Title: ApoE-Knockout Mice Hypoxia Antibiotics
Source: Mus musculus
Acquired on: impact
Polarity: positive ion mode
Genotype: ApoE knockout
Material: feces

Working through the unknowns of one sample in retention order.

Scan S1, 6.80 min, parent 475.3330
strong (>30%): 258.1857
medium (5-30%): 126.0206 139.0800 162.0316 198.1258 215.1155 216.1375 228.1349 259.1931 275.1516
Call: Tentative composition C31H43N2O2+. This scan alone may not settle the call. Estimated probability 0.62.
Fragment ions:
216.1375 C14H18NO+
258.1857 C17H24NO+
259.1931 C17H25NO+•

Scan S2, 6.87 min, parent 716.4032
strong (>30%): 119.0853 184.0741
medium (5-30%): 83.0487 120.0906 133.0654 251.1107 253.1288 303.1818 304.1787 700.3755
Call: Fragments with one fitting formula: 119.0853 C9H11+. No confident formula. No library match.

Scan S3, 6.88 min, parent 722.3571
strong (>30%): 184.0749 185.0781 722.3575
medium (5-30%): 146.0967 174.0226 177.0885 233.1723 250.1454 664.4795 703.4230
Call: Fragments with one fitting formula: 146.0967 C10H12N+. No confident formula. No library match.

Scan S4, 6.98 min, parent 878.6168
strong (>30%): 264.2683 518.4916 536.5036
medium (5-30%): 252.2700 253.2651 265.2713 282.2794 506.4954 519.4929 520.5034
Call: Tentatively the lipid Hex2Cer 34:1;O3 (C46H87NO14, [M+H]+). Estimated probability 0.86.
Fragment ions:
252.2700 C17H34N+
264.2683 C18H34N+
282.2794 C18H36NO+
506.4954 C33H64NO2+
518.4916 C34H64NO2+
536.5036 C34H66NO3+

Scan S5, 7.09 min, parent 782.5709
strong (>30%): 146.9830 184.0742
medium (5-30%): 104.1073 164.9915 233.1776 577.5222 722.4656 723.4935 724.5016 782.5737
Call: Likely the lipid PC 36:4 (C44H80NO8P, [M+H]+). Estimated probability 0.89.
Fragment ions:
104.1073 C5H14NO+
184.0742 C5H15NO4P+
577.5222 C37H69O4+
723.4935 C41H72O8P+
782.5737 precursor

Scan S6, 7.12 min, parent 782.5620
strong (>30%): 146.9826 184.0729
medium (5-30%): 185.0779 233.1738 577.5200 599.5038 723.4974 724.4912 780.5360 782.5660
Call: Tentative composition C42H82NNaO8P+. Likely class: Glycerophospholipids. This scan alone may not settle the call. Estimated probability 0.79.
Fragment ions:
146.9826 C2H5NaO4P+
233.1738 C12H25O4+
723.4974 C39H73NaO8P+
724.4912 C38H72NNaO8P+
782.5660 precursor

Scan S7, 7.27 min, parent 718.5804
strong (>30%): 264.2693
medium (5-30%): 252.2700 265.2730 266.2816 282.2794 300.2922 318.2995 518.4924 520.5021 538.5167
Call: Likely formula C40H79NO9 ([M+H]+, ion C40H80NO9+). This scan alone may not settle the call. Estimated probability 0.76.
Fragment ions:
252.2700 C17H34N+
264.2693 C18H34N+
282.2794 C18H36NO+
300.2922 C18H38NO2+
318.2995 C18H40NO3+

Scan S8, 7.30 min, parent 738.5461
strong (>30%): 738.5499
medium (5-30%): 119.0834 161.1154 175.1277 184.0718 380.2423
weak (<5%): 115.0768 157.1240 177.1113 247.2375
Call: Tentative composition C42H77NO7P+. This scan alone may not settle the call.

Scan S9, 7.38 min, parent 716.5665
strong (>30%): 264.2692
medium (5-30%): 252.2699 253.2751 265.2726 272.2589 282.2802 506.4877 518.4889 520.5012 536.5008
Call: Likely the lipid HexCer 34:1;O3 (C40H77NO9, [M+H]+). Estimated probability 0.70.
Fragment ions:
252.2699 C17H34N+
264.2692 C18H34N+
272.2589 C16H34NO2+
282.2802 C18H36NO+
518.4889 C38H62+•

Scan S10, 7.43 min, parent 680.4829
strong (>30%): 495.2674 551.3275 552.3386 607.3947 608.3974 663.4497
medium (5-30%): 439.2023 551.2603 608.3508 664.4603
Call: [M+NH4]+ of C42H63O4P, probably Tris(2,4-di-tert-butylphenyl)phosphate, CC(C)(C)c1ccc(OP(=O)(Oc2ccc(C(C)(C)C)cc2C(C)(C)C)Oc2ccc(C(C)(C)C)cc2C(C)(C)C)c(C(C)(C)C)c1. Likely class: Organic phosphoric acids and derivatives. Estimated probability 0.75.
Ranked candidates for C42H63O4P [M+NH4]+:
Tris(2,4-di-tert-butylphenyl)phosphate, CC(C)(C)c1ccc(OP(=O)(Oc2ccc(C(C)(C)C)cc2C(C)(C)C)Oc2ccc(C(C)(C)C)cc2C(C)(C)C)c(C(C)(C)C)c1: 75%
other: 25%
Fragment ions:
439.2023 C26H32O4P+
495.2674 C30H40O4P+
551.3275 C34H48O4P+
552.3386 C34H49O4P+•
607.3947 C38H56O4P+
608.3974 C38H57O4P+•
664.4603 C42H65O4P+•

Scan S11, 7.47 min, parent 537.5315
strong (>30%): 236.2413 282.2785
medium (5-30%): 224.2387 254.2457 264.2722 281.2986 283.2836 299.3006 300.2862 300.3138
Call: Tentative composition C34H69N2O2+. This scan alone may not settle the call. Much of the strong signal is not assigned to this ion.

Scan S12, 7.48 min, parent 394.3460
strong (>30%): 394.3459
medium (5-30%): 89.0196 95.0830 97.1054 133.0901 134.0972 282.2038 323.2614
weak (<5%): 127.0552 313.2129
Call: [M+H]+ of C28H43N; best candidate, uncertain: DODPA, CC(C)(C)CC(C)(C)c1ccc(Nc2ccc(C(C)(C)CC(C)(C)C)cc2)cc1.

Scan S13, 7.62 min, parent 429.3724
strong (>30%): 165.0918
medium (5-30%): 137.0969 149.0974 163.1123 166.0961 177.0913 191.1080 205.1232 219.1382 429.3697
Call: Likely formula C29H48O2 ([M+H]+, ion C29H49O2+). Likely class: Prenol lipids. Estimated probability 0.72.
Ranked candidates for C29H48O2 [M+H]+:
C=C(C)CCCC(C)CCCC(C)CCCC1(C)CCc2c(C)c(O)c(C)c(C)c2O1: 30%
C=C(C)C(CCC(C)CCCC(C)C)CCC1(C)CCc2c(C)c(O)c(C)c(C)c2O1: 3%
other: 67%
Fragment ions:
137.0969 C9H13O+
149.0974 C10H13O+
163.1123 C11H15O+
165.0918 C10H13O2+
177.0913 C11H13O2+
191.1080 C12H15O2+
205.1232 C13H17O2+
219.1382 C14H19O2+
429.3697 precursor

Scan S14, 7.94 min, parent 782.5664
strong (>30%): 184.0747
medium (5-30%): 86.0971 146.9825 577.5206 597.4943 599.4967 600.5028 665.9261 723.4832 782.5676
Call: Likely the lipid PC 36:4 (C44H80NO8P, [M+H]+). Estimated probability 0.89.
Fragment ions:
86.0971 C5H12N+
184.0747 C5H15NO4P+
577.5206 C37H69O4+
782.5676 precursor
